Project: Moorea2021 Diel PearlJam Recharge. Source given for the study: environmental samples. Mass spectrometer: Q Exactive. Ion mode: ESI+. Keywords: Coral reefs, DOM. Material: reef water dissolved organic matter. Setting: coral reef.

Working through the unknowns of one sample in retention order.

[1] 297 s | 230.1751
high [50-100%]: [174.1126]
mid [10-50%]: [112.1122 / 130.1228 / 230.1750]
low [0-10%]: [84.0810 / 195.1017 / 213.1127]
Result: Likely Icaridin, CCC(C)OC(=O)N1CCCCC1CCO (C12H23NO3, [M+H]+). Likely class: Piperidines.
Peaks: 112.1122 = C7H14N+ | 130.1228 = C7H16NO+ (*N1CCCCC1CCO) | 174.1126 = C8H16NO3+ (*OC(=O)N1CCCCC1CCO) | 230.1750 = precursor
Candidates for C12H23NO3 [M+H]+, with the chance of each: Icaridin, CCC(C)OC(=O)N1CCCCC1CCO 0.81 | not listed 0.19

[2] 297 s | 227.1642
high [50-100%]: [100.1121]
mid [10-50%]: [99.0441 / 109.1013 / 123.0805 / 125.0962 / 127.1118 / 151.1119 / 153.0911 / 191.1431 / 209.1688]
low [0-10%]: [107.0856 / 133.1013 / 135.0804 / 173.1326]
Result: Likely formula C13H22O3 ([M+H]+, ion C13H23O3+).
Peaks: 99.0441 = C5H7O2+ | 107.0856 = C8H11+ | 109.1013 = C8H13+ | 123.0805 = C8H11O+ | 125.0962 = C8H13O+ | 127.1118 = C8H15O+ | 133.1013 = C10H13+ (loss of C3H10O3) | 151.1119 = C10H15O+ (loss of C3H8O2) | 153.0911 = C9H13O2+ (loss of C4H10O) | 173.1326 = C13H17+ (loss of 3 H2O) | 191.1431 = C13H19O+ (loss of 2 H2O)

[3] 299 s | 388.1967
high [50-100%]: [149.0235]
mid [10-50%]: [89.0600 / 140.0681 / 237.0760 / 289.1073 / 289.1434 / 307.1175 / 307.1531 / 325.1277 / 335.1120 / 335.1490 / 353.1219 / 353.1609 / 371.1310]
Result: Best ion formula, uncertain: C18H30NO8+.
Peaks: 89.0600 = C4H9O2+ | 149.0235 = C8H5O3+ | 289.1073 = C16H17O5+ (loss of C2H13NO3) | 289.1434 = C17H21O4+ (loss of CH9NO4) | 307.1175 = C16H19O6+ (loss of C2H11NO2) | 307.1531 = C17H23O5+ (loss of CH7NO3) | 325.1277 = C16H21O7+ (loss of C2H9NO) | 335.1490 = C18H23O6+ (loss of 2 H2O + NH3) | 353.1609 = C18H25O7+ (loss of H2O + NH3)

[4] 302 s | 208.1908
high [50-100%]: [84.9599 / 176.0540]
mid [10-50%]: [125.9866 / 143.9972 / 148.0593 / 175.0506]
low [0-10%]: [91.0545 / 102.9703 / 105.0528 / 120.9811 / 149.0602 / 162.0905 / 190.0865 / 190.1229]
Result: Best ion formula, uncertain: C10H26NO3+. The call may need more than this one scan. Some main peaks are unassigned, so the spectrum may be mixed.

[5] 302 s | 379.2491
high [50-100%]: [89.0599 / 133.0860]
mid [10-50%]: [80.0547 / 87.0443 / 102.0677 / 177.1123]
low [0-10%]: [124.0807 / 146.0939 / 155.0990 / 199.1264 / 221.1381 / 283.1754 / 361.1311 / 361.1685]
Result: Best ion formula, uncertain: C22H35O5+.
Peaks: 87.0443 = C4H7O2+

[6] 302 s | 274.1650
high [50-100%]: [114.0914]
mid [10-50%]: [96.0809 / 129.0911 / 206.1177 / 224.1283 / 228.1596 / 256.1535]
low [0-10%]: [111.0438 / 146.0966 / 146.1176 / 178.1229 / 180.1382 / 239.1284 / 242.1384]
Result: [M+H]+ of C13H23NO5; best candidate, uncertain: 6-[(6-methoxy-6-oxohexyl)amino]-6-oxohexanoic acid, COC(=O)CCCCCNC(=O)CCCCC(=O)O. Likely class: Fatty Acyls.
Peaks: 96.0809 = C6H10N+ | 114.0914 = C6H12NO+ | 129.0911 = C7H13O2+ | 146.0966 = C10H12N+ | 146.1176 = C7H16NO2+ | 178.1229 = C11H16NO+ (loss of C2H8O4) | 180.1382 = C11H18NO+ (loss of C2H6O4) | 206.1177 = C12H16NO2+ (loss of CH8O3) | 224.1283 = C12H18NO3+ (loss of CH6O2) | 228.1596 = C12H22NO3+ (loss of CH2O2) | 256.1535 = C13H22NO4+ (loss of H2O)
Candidates for C13H23NO5 [M+H]+, with the chance of each: 6-[(6-methoxy-6-oxohexyl)amino]-6-oxohexanoic acid, COC(=O)CCCCCNC(=O)CCCCC(=O)O 0.67 | not listed 0.33

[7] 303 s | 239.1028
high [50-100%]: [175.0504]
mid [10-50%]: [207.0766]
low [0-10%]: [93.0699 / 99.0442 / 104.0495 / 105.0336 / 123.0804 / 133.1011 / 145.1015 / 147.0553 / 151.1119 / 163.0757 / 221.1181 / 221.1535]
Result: Likely formula C11H14N2O4 ([M+H]+, ion C11H15N2O4+).
Peaks: 147.0553 = C8H7N2O+ (loss of C3H8O3) | 163.0757 = C10H11O2+ (loss of CH4N2O2) | 175.0504 = C9H7N2O2+ (loss of C2H8O2) | 207.0766 = C10H11N2O3+ (loss of CH4O)
Candidates for C11H14N2O4 [M+H]+, with the chance of each: Obtucarbamate A, COC(=O)Nc1ccc(C)c(NC(=O)OC)c1 0.18 | Obtucarbamate B, COC(=O)Nc1cccc(NC(=O)OC)c1C 0.07 | not listed 0.75

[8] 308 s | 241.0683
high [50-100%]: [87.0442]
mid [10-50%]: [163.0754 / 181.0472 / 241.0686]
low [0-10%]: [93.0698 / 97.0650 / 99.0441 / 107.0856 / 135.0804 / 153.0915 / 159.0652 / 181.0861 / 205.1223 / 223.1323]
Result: Composition C9H14NaO6+; not identified further. This scan alone may not settle the call.
Peaks: 87.0442 = C4H7O2+ | 93.0698 = C7H9+ | 99.0441 = C5H7O2+ | 159.0652 = C7H11O4+ (loss of C2H3NaO2) | 181.0472 = C7H10NaO4+ (loss of C2H4O2) | 241.0686 = precursor
Candidates for C9H14O6 [M+Na]+, with the chance of each: triacetin, CC(=O)OCC(COC(C)=O)OC(C)=O 0.26 | 3-acetyloxy-2-(acetyloxymethyl)-2-methylpropanoic acid, CC(=O)OCC(C)(COC(C)=O)C(=O)O 0.06 | not listed 0.68
